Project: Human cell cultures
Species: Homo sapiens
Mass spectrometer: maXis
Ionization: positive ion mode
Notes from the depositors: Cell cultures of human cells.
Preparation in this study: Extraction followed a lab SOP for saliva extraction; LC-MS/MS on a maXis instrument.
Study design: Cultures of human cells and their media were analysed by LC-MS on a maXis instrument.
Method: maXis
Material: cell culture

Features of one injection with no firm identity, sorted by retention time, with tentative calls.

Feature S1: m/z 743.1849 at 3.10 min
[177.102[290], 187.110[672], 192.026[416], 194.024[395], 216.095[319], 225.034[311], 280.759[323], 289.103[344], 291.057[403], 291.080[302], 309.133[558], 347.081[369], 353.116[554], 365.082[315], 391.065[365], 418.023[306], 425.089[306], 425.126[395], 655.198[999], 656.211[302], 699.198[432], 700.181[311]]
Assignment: Losses from the precursor: HNCO to 700.181, CO2 to 699.198.

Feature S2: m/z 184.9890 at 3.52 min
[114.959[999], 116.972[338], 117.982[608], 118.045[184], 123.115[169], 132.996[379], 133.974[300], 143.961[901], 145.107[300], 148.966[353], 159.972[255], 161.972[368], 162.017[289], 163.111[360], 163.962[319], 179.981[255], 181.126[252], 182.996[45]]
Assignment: Likely inorganic or metal-containing ion. A better scan would help confirm this.

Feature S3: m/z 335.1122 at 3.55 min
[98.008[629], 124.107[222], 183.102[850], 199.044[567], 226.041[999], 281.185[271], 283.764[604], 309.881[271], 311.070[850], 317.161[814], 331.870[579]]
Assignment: Tentative composition C16H19N2O4S+. A better scan would help confirm this.

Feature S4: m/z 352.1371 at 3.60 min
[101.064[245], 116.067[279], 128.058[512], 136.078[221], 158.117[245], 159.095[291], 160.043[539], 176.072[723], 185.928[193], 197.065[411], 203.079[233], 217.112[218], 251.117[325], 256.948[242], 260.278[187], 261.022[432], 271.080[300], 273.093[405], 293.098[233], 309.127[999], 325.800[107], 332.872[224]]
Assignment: Tentatively Penicillin G, CC1(C)SC2C(NC(=O)Cc3ccccc3)C(=O)N2C1C(=O)O or a related isomer (C16H18N2O4S, [M+NH4]+). A better scan would help confirm this.
Annotated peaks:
  309.127 C15H21N2O3S+ (HNCO lost)
  293.098 C14H17N2O3S+ (C2H5NO lost)
  197.065 C10H13O2S+
  176.072 C10H10NO2+
  160.043 C6H10NO2S+
  159.095 C7H15N2S+
  158.117 C8H16NO2+
  136.078 C5H14NOS+
Structure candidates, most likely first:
  Penicillin G, CC1(C)SC2C(NC(=O)Cc3ccccc3)C(=O)N2C1C(=O)O as [M+NH4]+ 0.53
  Epicillin, CC1(C)SC2C(NC(=O)C(N)C3=CCC=CC3)C(=O)N2C1C(=O)O as [M+H]+ 0.07
  other 0.40

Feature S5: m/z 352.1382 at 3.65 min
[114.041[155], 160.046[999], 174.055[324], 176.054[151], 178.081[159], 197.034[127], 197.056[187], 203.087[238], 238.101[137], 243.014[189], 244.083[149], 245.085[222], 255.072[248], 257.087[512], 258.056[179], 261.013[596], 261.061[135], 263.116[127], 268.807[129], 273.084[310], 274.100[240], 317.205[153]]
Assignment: Tentative composition C16H22N3O4S+. A better scan would help confirm this.
Annotated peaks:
  274.100 C14H16N3OS+ (C2H6O3 lost)
  261.061 C14H13O3S+ (C2H9N3O lost)
  258.056 C9H12N3O4S+ (C7H10 lost)
  257.087 C12H17O4S+ (C4H5N3 lost)
  245.085 C11H17O4S+
  203.087 C8H15N2O2S+
  197.056 C8H9N2O4+
  176.054 C10H10NS+
  174.055 C10H8NO2+
Structure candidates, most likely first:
  Penicillin G, CC1(C)SC2C(NC(=O)Cc3ccccc3)C(=O)N2C1C(=O)O as [M+NH4]+ 0.45
  Epicillin, CC1(C)SC2C(NC(=O)C(N)C3=CCC=CC3)C(=O)N2C1C(=O)O as [M+H]+ 0.06
  other 0.49

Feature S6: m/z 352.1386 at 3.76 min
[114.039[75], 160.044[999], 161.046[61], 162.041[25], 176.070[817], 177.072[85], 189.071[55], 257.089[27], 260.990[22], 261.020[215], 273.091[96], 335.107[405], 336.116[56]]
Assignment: [M+NH4]+ of C16H18N2O4S; probably Penicillin G, CC1(C)SC2C(NC(=O)Cc3ccccc3)C(=O)N2C1C(=O)O or a near isomer. Class: Peptidomimetics.
Annotated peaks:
  335.107 C16H19N2O4S+ (NH3 lost)
  176.070 C10H10NO2+
  160.044 C6H10NO2S+
  114.039 C5H8NS+
Structure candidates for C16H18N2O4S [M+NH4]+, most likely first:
  Penicillin G, CC1(C)SC2C(NC(=O)Cc3ccccc3)C(=O)N2C1C(=O)O 0.83
  other 0.17

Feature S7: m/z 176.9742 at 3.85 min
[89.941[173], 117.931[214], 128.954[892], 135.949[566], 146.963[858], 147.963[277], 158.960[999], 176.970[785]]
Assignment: Likely inorganic or metal-containing ion.

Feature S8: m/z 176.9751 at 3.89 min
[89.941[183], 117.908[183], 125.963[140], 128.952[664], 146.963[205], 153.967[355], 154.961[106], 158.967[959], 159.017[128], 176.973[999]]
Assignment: Likely inorganic or metal-containing ion.
